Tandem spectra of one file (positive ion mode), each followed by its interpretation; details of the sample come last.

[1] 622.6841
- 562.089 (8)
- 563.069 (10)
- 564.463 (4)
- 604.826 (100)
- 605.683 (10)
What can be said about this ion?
Best ion formula, uncertain: C42H88NO+. A better scan would help confirm this. Observed at 77.1 min.

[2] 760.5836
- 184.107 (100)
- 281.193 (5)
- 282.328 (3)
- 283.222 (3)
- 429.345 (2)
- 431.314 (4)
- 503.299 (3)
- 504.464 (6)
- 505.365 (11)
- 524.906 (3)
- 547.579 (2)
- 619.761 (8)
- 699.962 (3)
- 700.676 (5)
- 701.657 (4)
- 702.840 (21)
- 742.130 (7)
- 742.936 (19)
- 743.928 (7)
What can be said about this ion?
Best ion formula, uncertain: C42H83NO8P+. Much of the strong signal is not assigned to this ion. Observed at 77.1 min.

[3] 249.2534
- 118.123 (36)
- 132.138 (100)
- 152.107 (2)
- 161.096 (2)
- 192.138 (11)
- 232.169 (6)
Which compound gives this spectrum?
By mass alone: 132.138 C7H18NO+, 118.123 C6H16NO+. Formula: undetermined. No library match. Observed at 77.2 min.

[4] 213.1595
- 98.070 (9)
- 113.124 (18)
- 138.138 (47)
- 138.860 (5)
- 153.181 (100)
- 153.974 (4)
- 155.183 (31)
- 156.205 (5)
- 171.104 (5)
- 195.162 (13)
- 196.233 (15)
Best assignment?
Ion formula C11H21N2O2+; adduct and structure open. A better scan would help confirm this. Much of the strong signal is not assigned to this ion. Observed at 77.2 min.

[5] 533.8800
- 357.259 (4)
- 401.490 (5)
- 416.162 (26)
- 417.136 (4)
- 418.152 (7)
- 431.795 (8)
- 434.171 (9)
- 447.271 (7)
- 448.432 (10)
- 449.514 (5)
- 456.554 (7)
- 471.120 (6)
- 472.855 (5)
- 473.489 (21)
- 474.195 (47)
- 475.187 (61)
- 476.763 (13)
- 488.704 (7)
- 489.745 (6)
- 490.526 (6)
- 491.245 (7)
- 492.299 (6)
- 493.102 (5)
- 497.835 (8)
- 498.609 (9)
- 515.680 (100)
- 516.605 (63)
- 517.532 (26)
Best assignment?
Likely inorganic or metal-containing ion. A better scan would help confirm this. (p = 0.74). Observed at 77.2 min.

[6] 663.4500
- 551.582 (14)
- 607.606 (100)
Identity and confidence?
Ion formula C42H64O4P+; adduct and structure open. A better scan would help confirm this. Much of the strong signal is not assigned to this ion. Observed at 77.4 min.

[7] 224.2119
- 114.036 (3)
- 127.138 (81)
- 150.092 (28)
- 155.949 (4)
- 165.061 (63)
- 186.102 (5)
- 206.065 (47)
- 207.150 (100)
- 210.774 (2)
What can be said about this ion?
Ion formula C13H26N3+; adduct and structure open. A better scan would help confirm this. Much of the strong signal is not assigned to this ion. Observed at 77.6 min.

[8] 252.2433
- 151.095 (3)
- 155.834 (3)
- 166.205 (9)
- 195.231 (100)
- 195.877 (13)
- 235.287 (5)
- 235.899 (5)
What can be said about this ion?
Ion formula C15H30N3+; adduct and structure open. A better scan would help confirm this. Much of the strong signal is not assigned to this ion. Observed at 77.6 min.

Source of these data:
Sample origin: Homo sapiens
MS platform: LTQ Orbitrap Velos
Study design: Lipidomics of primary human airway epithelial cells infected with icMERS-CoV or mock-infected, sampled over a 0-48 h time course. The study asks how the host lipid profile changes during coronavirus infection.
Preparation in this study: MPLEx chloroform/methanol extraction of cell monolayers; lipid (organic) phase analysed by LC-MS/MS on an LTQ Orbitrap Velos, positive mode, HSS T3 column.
This injection: material: primary human airway epithelial cells; method: lipidomics LC-MS/MS positive mode, HSS T3 column, LTQ Orbitrap Velos; treatment: mock infection; time: 48 h
Project: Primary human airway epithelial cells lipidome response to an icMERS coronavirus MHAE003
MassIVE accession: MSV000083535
